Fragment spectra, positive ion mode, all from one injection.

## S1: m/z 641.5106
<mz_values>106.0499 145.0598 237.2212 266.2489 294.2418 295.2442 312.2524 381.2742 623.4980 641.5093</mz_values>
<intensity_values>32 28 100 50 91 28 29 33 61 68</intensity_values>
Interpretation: C36H69N2O7+; most likely C36H68N2O7 as [M+H]+. No structure assigned. Likely class: Carboxylic acids and derivatives. Confidence 0.99. It comes off at 774 s.
Candidates for C36H68N2O7 [M+H]+, with the chance of each: Topostin D (D640), CCCCCCCCCCCCCC(CC(=O)NCC(=O)NC(CO)C(=O)O)OC(=O)CCCCCCCCCCCC(C)C 14%; CC(C)CCCCCCCCCCCC(=O)OC(CCCCCCCCCCC(C)C)CC(=O)NCC(=O)NC(CO)C(=O)O 14%; NAGlySer 15:0/16:0, CCCCCCCCCCCCCCC(=O)OC(CCCCCCCC)CCCCCCC(=O)NCC(=O)NC(CO)C(=O)O 4%; other 68%

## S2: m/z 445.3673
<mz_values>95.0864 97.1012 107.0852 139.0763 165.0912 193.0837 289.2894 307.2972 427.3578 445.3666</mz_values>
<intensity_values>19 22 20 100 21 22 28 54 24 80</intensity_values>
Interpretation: Ion formula C29H49O3+; adduct and structure open. This scan alone may not settle the call. It comes off at 778 s.

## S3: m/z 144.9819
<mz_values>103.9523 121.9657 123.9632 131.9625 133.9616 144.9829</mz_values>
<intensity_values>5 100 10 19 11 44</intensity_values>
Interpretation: Likely inorganic or metal-containing ion. Confidence 0.80. It comes off at 769 s.

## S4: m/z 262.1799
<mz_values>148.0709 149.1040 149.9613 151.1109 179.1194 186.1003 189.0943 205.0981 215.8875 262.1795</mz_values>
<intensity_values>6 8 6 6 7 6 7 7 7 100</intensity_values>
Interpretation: Best ion formula, uncertain: C16H24NO2+. It comes off at 788 s.

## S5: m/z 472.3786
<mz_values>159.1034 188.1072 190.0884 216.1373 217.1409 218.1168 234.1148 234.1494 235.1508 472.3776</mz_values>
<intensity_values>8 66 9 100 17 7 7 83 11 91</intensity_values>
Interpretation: Best ion formula, uncertain: C30H50NO3+. Confidence 0.70. It comes off at 784 s.

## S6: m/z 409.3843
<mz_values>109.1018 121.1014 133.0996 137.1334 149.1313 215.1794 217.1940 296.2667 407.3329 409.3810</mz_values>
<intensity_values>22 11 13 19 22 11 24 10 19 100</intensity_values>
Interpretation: Best ion formula, uncertain: C30H49+. This scan alone may not settle the call. It comes off at 775 s.

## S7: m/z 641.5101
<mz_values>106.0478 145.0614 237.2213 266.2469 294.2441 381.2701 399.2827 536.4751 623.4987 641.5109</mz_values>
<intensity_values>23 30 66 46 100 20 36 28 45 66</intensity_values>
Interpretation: Losses from the precursor: H2O to 623.4987. Ion formula C36H69N2O7+; adduct and structure open. This scan alone may not settle the call. It comes off at 773 s.

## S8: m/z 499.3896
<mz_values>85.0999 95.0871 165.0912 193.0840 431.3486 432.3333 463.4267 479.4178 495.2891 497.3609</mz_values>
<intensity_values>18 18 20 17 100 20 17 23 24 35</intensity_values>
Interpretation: Fragments with one fitting formula: 165.0912 C10H13O2+. It comes off at 779 s.

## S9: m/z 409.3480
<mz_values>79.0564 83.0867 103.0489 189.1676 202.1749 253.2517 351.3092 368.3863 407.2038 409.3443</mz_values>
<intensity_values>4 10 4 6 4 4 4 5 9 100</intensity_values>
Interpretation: Unknown. It comes off at 792 s.

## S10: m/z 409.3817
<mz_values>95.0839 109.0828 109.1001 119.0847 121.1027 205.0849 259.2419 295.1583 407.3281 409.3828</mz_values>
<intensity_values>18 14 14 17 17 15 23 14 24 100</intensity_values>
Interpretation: Best ion formula, uncertain: C30H49+. This scan alone may not settle the call. It comes off at 776 s.

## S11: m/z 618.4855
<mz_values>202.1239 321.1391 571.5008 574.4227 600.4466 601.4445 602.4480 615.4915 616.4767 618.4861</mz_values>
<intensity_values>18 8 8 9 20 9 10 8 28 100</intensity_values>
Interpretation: Unassigned. It comes off at 798 s.

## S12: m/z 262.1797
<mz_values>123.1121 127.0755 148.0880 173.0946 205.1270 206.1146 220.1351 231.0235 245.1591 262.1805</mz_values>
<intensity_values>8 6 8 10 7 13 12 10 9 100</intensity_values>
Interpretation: Best ion formula, uncertain: C16H24NO2+. This scan alone may not settle the call. It comes off at 768 s.

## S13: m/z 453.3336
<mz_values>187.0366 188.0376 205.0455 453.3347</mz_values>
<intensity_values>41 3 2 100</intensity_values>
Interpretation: Best ion formula, uncertain: C28H46NaO3+. Confidence 0.58. It comes off at 775 s.
Candidates for C28H46O3 [M+Na]+, with the chance of each: Cc1c(O)cc2c(c1C=O)OC(C)(CCCC(C)CCCC(C)CCCC(C)C)CC2 11%; Cc1cc(O)c(C=O)c2c1OC(C)(CCCC(C)CCCC(C)CCCC(C)C)CC2 10%; CC(=O)c1c(O)ccc2c1OC(C)(CCCC(C)CCCC(C)CCCC(C)C)CC2 6%; CC(=O)c1cc2c(cc1O)OC(C)(CCCC(C)CCCC(C)CCCC(C)C)CC2 4%; other 69%

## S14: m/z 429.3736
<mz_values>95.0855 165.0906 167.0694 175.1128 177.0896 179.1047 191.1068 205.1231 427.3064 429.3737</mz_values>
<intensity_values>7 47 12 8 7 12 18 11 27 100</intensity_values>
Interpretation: Ion formula C29H49O2+; adduct and structure open. This scan alone may not settle the call. It comes off at 799 s.

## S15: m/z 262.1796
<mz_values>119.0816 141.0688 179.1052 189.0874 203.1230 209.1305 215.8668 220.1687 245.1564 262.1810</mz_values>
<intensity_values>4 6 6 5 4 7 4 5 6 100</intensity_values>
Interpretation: Losses from the precursor: C2H2O to 220.1687. Best ion formula, uncertain: C16H24NO2+. It comes off at 779 s.

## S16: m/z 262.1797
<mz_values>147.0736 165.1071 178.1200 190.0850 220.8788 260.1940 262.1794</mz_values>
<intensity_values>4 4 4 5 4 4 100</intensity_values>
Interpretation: Best ion formula, uncertain: C16H24NO2+. This scan alone may not settle the call. It comes off at 793 s.

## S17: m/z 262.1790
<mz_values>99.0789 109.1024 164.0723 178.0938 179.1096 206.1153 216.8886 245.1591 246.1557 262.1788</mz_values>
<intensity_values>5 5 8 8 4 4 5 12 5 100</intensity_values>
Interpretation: Losses from the precursor: C4H8 to 206.1153. Best ion formula, uncertain: C16H24NO2+. This scan alone may not settle the call. It comes off at 771 s.

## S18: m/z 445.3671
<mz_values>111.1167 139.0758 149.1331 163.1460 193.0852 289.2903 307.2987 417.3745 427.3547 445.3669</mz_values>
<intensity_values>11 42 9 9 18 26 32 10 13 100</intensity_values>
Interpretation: Main product ions: 307.2987 C21H39O+, 193.0852 C11H13O3+, 139.0758 C8H11O2+. C29H49O3+; most likely C29H48O3 as [M+H]+. No structure assigned. Confidence 0.74. It comes off at 779 s.

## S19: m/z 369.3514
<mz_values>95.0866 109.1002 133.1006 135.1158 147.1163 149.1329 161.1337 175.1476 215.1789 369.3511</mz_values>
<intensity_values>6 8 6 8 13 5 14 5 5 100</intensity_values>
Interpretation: C27H45+; most likely C27H46O as [M+H-H2O]+. No structure assigned. This scan alone may not settle the call. Confidence 0.92. It comes off at 798 s.
Candidates for C27H46O [M+H-H2O]+, with the chance of each: Cholesterol, CC(C)CCCC(C)C1CCC2C3CC=C4CC(O)CCC4(C)C3CCC12C 16%; CCCCCCC(C)C1CCC2C3CC=C4CC(O)CCC4(C)C3CCC12C 12%; CC(C)CCCCCC1CCC2C3CC=C4CC(O)CCC4(C)C3CCC12C 5%; CC(CCC(C)(C)C)C1CCC2C3CC=C4CC(O)CCC4(C)C3CCC12C 3%; other 64%

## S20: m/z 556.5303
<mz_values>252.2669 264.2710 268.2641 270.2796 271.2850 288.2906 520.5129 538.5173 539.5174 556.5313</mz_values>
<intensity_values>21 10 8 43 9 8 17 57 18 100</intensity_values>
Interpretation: A weak lead: Cer 34:0;O3, C34H69NO4, [M+H]+. This scan alone may not settle the call. Confidence 0.65. It comes off at 779 s.

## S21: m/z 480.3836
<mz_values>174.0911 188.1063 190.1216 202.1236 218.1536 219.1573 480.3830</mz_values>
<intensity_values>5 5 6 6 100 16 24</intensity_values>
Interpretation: Ranked ion formulas (unconfirmed): C32H50NO2+ (score 0.73, explains 52%). It comes off at 788 s.

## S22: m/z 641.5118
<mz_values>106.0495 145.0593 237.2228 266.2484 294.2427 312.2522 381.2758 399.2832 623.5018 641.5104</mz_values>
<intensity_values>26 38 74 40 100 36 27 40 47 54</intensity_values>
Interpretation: Losses from the precursor: H2O to 623.5018. Assigned ions: 312.2522 C18H34NO3+, 294.2427 C18H32NO2+, 266.2484 C17H32NO+. C36H69N2O7+; most likely C36H68N2O7 as [M+H]+. No structure assigned. Confidence 1.00. It comes off at 775 s.
Candidates for C36H68N2O7 [M+H]+, with the chance of each: Topostin D (D640), CCCCCCCCCCCCCC(CC(=O)NCC(=O)NC(CO)C(=O)O)OC(=O)CCCCCCCCCCCC(C)C 14%; CC(C)CCCCCCCCCCCC(=O)OC(CCCCCCCCCCC(C)C)CC(=O)NCC(=O)NC(CO)C(=O)O 14%; NAGlySer 15:0/16:0, CCCCCCCCCCCCCCC(=O)OC(CCCCCCCC)CCCCCCC(=O)NCC(=O)NC(CO)C(=O)O 4%; other 68%

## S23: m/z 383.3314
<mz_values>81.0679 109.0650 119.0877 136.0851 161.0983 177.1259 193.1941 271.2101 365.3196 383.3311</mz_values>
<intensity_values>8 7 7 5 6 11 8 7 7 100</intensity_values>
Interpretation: Losses from the precursor: H2O to 365.3196. Best ion formula, uncertain: C27H43O+. This scan alone may not settle the call. It comes off at 770 s.

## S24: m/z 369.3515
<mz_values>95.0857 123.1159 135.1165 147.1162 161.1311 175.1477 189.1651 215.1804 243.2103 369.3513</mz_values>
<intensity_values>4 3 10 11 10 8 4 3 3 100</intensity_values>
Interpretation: Fragments: 147.1162 C11H15+, 135.1165 C10H15+. [M+H-H2O]+ of C27H46O; a weak lead is Cholesterol, CC(C)CCCC(C)C1CCC2C3CC=C4CC(O)CCC4(C)C3CCC12C or something close to it. Likely class: Steroids and steroid derivatives. Confidence 0.60. It comes off at 797 s.
Candidates for C27H46O [M+H-H2O]+, with the chance of each: Cholesterol, CC(C)CCCC(C)C1CCC2C3CC=C4CC(O)CCC4(C)C3CCC12C 30%; other 70%

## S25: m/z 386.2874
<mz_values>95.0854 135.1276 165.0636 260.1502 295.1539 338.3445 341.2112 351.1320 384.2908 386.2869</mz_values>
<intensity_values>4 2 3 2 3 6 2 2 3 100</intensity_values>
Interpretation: Fragments with one fitting formula: 95.0854 C7H11+. It comes off at 791 s.

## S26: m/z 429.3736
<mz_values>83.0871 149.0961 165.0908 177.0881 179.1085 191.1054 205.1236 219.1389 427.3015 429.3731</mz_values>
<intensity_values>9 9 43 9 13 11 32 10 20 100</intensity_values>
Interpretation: Best ion formula, uncertain: C29H49O2+. It comes off at 798 s.

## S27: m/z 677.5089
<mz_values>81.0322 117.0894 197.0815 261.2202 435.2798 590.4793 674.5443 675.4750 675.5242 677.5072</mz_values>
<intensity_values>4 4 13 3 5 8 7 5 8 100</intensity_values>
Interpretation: Best ion formula, uncertain: C37H70N2NaO7+. Another ion of the same compound would help confirm this. It comes off at 792 s.

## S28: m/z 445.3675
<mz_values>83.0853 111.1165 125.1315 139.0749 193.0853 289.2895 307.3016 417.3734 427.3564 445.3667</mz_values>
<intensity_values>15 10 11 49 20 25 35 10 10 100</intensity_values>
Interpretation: Losses from the precursor: H2O to 427.3564, CO to 417.3734. C29H49O3+; most likely C29H48O3 as [M+H]+. No structure assigned. Confidence 0.74. It comes off at 780 s.

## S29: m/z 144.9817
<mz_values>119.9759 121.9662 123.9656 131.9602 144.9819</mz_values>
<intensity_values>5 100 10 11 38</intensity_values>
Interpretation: Likely inorganic or metal-containing ion. Confidence 0.80. It comes off at 795 s.

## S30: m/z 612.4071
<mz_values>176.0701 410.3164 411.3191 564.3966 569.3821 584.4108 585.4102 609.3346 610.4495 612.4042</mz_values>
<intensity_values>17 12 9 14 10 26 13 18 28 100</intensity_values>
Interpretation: Losses from the precursor: CO to 584.4108. It comes off at 787 s.

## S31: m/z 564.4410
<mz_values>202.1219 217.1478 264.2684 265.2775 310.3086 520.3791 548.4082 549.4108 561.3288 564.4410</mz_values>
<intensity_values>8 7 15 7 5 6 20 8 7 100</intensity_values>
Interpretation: Ranked ion formulas (unconfirmed): C37H58NO3+ (score 0.26, explains 37%). It comes off at 797 s.

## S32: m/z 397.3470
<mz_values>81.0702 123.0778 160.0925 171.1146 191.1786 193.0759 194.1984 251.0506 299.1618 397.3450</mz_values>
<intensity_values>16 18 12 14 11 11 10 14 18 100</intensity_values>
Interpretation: Best ion formula, uncertain: C28H45O+. This scan alone may not settle the call. It comes off at 786 s.

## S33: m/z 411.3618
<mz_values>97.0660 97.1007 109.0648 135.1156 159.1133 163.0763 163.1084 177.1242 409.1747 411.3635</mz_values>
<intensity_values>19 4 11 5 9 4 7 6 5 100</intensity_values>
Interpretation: Best ion formula, uncertain: C29H47O+. This scan alone may not settle the call. It comes off at 784 s.

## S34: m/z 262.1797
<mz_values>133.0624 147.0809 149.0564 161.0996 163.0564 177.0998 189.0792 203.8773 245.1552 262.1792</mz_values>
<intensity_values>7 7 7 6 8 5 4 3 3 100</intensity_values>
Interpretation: Best ion formula, uncertain: C16H24NO2+. It comes off at 780 s.

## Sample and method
Source: Mus musculus
Acquired on: Bruker impact HD (Q-TOF)
Preparation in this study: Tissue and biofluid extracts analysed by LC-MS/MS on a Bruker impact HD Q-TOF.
Time: embryonic day 17.5
Study: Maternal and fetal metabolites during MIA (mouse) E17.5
